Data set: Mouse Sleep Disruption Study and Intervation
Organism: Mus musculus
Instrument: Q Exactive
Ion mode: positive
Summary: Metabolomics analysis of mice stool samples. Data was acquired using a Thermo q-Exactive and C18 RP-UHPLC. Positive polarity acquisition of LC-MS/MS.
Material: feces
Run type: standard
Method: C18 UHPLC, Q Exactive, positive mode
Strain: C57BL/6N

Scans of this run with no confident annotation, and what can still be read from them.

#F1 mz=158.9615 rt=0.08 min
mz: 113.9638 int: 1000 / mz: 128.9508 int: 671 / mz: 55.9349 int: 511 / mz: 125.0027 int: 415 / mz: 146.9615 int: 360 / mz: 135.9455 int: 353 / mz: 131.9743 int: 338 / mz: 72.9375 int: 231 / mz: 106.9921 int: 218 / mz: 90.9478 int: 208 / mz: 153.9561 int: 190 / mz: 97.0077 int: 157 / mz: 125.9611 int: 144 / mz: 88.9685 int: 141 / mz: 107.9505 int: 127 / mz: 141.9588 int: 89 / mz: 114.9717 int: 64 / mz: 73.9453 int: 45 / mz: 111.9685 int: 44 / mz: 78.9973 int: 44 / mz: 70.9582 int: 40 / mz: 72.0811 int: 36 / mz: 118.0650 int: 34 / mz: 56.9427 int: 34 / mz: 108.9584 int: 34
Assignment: Likely inorganic or metal-containing ion.

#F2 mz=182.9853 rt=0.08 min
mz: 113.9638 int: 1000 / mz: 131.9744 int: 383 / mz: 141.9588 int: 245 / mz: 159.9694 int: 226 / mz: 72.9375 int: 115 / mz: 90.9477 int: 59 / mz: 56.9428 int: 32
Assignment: Likely inorganic or metal-containing ion.

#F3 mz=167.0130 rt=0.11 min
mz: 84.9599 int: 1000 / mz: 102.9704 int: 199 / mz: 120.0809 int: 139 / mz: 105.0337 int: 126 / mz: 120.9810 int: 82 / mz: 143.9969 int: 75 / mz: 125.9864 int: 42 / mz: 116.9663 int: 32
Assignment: Probably not a sample metabolite as such: calcium adduct ion, CaC5H7N2O2+.

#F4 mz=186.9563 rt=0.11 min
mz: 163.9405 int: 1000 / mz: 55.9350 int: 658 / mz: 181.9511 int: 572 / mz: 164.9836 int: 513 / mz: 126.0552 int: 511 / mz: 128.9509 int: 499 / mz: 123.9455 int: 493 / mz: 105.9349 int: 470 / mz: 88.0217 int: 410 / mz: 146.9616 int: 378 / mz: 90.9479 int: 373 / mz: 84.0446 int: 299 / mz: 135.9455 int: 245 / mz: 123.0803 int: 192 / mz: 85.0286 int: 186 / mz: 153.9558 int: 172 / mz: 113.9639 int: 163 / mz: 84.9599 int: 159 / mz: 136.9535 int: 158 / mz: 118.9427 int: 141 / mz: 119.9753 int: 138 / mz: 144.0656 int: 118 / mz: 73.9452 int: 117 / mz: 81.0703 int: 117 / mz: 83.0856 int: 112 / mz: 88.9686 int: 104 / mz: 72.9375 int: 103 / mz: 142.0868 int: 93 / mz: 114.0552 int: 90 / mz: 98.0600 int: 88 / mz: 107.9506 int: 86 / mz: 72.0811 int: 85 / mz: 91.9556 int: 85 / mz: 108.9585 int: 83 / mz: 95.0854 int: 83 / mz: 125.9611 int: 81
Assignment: Likely inorganic or metal-containing ion.

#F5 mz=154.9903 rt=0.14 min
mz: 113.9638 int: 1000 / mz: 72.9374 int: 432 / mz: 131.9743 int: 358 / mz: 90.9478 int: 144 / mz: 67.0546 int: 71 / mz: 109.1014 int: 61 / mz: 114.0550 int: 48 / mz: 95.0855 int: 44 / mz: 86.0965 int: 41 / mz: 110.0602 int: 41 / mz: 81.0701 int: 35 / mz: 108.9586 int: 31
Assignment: Likely inorganic or metal-containing ion.

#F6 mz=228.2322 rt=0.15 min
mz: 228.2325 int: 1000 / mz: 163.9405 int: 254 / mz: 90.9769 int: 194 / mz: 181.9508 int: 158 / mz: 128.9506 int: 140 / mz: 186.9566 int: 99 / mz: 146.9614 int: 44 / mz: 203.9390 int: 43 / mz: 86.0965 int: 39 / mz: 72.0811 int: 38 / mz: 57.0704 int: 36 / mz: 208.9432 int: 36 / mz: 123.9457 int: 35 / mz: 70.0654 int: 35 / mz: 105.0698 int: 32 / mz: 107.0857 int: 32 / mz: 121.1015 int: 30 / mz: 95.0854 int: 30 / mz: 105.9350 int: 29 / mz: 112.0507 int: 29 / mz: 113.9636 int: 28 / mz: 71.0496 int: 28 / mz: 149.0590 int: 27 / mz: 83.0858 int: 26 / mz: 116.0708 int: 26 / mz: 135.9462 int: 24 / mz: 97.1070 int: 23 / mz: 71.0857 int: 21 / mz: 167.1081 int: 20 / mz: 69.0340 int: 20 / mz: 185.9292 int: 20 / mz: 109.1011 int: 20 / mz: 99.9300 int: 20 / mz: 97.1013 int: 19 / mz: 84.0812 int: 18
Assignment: Likely inorganic or metal-containing ion.

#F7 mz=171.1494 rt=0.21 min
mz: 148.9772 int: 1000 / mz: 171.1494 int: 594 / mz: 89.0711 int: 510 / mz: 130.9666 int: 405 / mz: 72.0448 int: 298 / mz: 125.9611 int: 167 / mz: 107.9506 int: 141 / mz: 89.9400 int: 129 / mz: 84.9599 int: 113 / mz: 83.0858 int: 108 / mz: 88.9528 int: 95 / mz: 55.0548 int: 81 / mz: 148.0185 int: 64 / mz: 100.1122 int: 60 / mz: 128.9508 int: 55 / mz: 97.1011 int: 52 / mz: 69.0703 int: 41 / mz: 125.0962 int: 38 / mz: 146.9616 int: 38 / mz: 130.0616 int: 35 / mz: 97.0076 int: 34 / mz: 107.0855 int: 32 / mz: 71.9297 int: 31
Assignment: Best ion formula, uncertain: C9H19N2O+. Some main peaks are unassigned, so the spectrum may be mixed.

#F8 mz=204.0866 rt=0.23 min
mz: 60.0449 int: 1000 ion: C2H6NO+ / mz: 126.0551 int: 665 ion: C6H8NO2+ loss of C2H6O3 / mz: 163.9406 int: 500 / mz: 138.0552 int: 478 ion: C7H8NO2+ loss of CH6O3 / mz: 84.0445 int: 416 ion: C4H6NO+ / mz: 181.9505 int: 321 / mz: 204.0873 int: 311 ion: C8H14NO5+ precursor / mz: 128.9504 int: 252 / mz: 139.9822 int: 187 / mz: 146.9616 int: 149 / mz: 144.0657 int: 142 ion: C6H10NO3+ loss of C2H4O2 / mz: 85.0285 int: 138 ion: C4H5O2+ / mz: 86.0966 int: 133 ion: C5H12N+ / mz: 161.0962 int: 121 / mz: 135.9455 int: 115 / mz: 161.9692 int: 112 / mz: 162.9674 int: 66 / mz: 186.0767 int: 65 ion: C8H12NO4+ loss of H2O / mz: 73.0289 int: 65 ion: C3H5O2+ / mz: 186.9564 int: 65 / mz: 96.0444 int: 64 ion: C5H6NO+ / mz: 55.9348 int: 62 / mz: 84.9599 int: 61 / mz: 105.9348 int: 61 / mz: 162.0763 int: 60 ion: C6H12NO4+ loss of C2H2O / mz: 127.0392 int: 55 ion: C6H7O3+ loss of C2H7NO2 / mz: 117.9799 int: 49 / mz: 132.1016 int: 46 ion: C6H14NO2+ loss of C2O3 / mz: 187.0972 int: 45 / mz: 168.0654 int: 41 ion: C8H10NO3+ loss of 2 H2O / mz: 98.0604 int: 40 ion: C5H8NO+ / mz: 97.0288 int: 39 / mz: 169.0858 int: 38 / mz: 99.0442 int: 37 / mz: 158.1179 int: 35 / mz: 163.9638 int: 35
Assignment: [M+H-H2O]+ of C8H15NO6; a weak lead is N-acetylglucosamine, CC(=O)NC1C(O)OC(CO)C(O)C1O or something close to it.
Ranked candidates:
- 0.20 N-acetylglucosamine, CC(=O)NC1C(O)OC(CO)C(O)C1O as [M+H-H2O]+
- 0.08 N-Acetyl-glucopyranosylamine, CC(=O)NC1OC(CO)C(O)C(O)C1O as [M+H-H2O]+
- 0.06 CC1=NC2C(O1)OC(CO)C(O)C2O as [M+H]+
- 0.04 N-Acetyl-D-Mannosamine, CC(=O)NC(C=O)C(O)C(O)C(O)CO as [M+H-H2O]+
- 0.62 not listed

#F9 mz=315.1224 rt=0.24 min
mz: 149.0600 int: 1000 ion: C9H9O2+ (*CCOC(=O)c1ccccc1) / mz: 105.0336 int: 148 ion: C7H5O+ benzoyl / mz: 150.0633 int: 105
Assignment: [M+H]+ of C18H18O5, probably Diethylene glycol dibenzoate, O=C(OCCOCCOC(=O)c1ccccc1)c1ccccc1.
Ranked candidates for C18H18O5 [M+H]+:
- 0.84 Diethylene glycol dibenzoate, O=C(OCCOCCOC(=O)c1ccccc1)c1ccccc1
- 0.16 not listed

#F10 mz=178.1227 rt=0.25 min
mz: 178.1228 int: 1000 ion: C11H16NO+ precursor / mz: 118.0863 int: 500 / mz: 119.0493 int: 433 ion: C8H7O+ loss of C3H9N / mz: 58.0656 int: 192 ion: C3H8N+ / mz: 91.0543 int: 93 ion: C7H7+ loss of C4H9NO / mz: 128.9509 int: 44 / mz: 73.0287 int: 41 / mz: 120.0526 int: 40 / mz: 105.0338 int: 35 ion: C7H5O+ loss of C4H11N / mz: 146.9613 int: 30 / mz: 119.0899 int: 28 / mz: 59.0735 int: 20 / mz: 153.9561 int: 16 / mz: 135.9454 int: 16
Assignment: Ion formula C11H16NO+; adduct and structure open.

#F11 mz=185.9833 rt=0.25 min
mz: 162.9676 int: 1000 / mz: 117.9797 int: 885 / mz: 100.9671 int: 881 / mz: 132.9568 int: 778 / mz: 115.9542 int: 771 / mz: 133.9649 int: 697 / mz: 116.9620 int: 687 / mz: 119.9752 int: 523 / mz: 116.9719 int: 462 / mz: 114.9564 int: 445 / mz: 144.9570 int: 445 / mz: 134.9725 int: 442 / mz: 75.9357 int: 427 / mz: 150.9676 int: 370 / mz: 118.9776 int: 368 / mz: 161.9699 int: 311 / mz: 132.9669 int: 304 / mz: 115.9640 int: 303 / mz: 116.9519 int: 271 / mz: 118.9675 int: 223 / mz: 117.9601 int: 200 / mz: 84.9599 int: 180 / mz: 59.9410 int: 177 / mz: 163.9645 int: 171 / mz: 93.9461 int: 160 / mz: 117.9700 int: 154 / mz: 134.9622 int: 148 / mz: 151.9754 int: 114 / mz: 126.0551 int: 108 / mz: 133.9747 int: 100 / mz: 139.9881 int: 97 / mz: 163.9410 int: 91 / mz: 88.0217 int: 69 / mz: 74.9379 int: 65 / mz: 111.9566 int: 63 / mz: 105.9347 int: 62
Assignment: Likely inorganic or metal-containing ion.

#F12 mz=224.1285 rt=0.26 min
mz: 224.1286 int: 1000 ion: C12H18NO3+ precursor / mz: 104.9925 int: 716 / mz: 165.0550 int: 454 ion: C9H9O3+ loss of C3H9N / mz: 93.0700 int: 297 ion: C7H9+ / mz: 121.0650 int: 207 ion: C8H9O+ / mz: 58.0657 int: 144 ion: C3H8N+ / mz: 116.9924 int: 143 / mz: 73.0288 int: 124 ion: C3H5O2+ / mz: 79.0546 int: 107 ion: C6H7+ / mz: 155.9751 int: 103 / mz: 90.9769 int: 100 / mz: 200.9724 int: 93 / mz: 199.9969 int: 88 / mz: 176.9813 int: 68 / mz: 60.0814 int: 59 ion: C3H10N+ / mz: 135.0030 int: 56 / mz: 177.9567 int: 51 / mz: 89.0597 int: 43 / mz: 164.9210 int: 40 / mz: 166.0582 int: 39 / mz: 113.9637 int: 39 / mz: 119.0492 int: 37 ion: C8H7O+ / mz: 91.0545 int: 37 ion: C7H7+ / mz: 62.9823 int: 36 / mz: 94.0732 int: 33 / mz: 159.9700 int: 29
Assignment: Best ion formula, uncertain: C12H18NO3+.

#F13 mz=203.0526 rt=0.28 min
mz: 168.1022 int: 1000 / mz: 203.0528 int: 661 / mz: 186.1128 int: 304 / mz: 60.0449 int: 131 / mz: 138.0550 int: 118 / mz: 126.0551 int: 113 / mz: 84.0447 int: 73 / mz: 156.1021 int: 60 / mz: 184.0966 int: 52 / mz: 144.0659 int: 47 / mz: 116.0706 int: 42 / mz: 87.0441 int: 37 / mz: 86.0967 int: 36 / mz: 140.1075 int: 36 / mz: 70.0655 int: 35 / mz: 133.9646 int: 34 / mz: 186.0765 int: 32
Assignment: Best ion formula, uncertain: C6H12NaO6+. A better scan would help confirm this. Some main peaks are unassigned, so the spectrum may be mixed.

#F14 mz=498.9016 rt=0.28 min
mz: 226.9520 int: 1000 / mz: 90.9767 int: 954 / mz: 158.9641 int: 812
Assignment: Probably not a sample metabolite as such: salt cluster ion, C7H3O10F6Na6+.

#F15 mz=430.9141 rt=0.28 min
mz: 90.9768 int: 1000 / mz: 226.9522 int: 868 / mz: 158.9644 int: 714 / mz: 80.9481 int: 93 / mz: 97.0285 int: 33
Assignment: Probably not a sample metabolite as such: salt cluster ion, C6H6O12Na7+.

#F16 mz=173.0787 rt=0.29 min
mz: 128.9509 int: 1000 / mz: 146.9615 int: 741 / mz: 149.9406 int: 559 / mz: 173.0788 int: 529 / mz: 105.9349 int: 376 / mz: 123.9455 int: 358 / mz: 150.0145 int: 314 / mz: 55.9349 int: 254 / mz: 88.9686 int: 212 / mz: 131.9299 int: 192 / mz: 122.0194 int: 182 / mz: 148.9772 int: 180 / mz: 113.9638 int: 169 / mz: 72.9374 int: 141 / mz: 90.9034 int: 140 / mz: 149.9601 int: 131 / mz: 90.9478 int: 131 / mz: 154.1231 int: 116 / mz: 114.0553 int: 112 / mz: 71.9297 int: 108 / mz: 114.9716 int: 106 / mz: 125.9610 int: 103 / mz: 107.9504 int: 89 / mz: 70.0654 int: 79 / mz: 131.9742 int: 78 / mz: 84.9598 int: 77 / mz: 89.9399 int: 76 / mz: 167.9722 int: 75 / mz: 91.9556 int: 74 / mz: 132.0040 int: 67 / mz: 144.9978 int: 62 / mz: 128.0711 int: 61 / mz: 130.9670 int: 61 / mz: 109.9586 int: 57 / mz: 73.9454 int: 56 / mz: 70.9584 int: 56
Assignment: Likely inorganic or metal-containing ion.
